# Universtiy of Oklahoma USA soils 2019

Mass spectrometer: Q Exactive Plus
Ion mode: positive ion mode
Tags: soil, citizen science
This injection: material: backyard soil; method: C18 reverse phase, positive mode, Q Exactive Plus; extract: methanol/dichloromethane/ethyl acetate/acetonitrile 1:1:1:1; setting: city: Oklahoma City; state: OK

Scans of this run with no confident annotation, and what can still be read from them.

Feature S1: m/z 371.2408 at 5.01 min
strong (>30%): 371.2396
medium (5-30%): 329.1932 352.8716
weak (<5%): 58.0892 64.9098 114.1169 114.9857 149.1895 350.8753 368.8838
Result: Neutral losses: C3H6 to 329.1932. Tentative composition C18H36NaO6+.

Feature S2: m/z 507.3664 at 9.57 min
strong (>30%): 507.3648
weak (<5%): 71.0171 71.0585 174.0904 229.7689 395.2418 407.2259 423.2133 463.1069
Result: Tentative composition C28H52NaO6+.

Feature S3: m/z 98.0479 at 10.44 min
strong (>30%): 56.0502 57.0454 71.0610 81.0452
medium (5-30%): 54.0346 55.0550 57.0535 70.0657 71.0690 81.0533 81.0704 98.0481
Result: Small ions: 81.0452 C4H5N2+, 57.0454 C2H5N2+, 56.0502 C3H6N+, 54.0346 C3H4N+. Formula: undetermined. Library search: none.

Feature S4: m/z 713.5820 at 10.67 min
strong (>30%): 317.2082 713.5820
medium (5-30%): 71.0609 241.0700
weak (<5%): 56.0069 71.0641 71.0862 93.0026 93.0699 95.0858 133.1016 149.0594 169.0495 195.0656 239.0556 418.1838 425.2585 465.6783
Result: Small ions: 93.0699 C7H9+, 71.0862 C5H11+, 71.0609 C3H7N2+. Formula: undetermined. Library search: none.
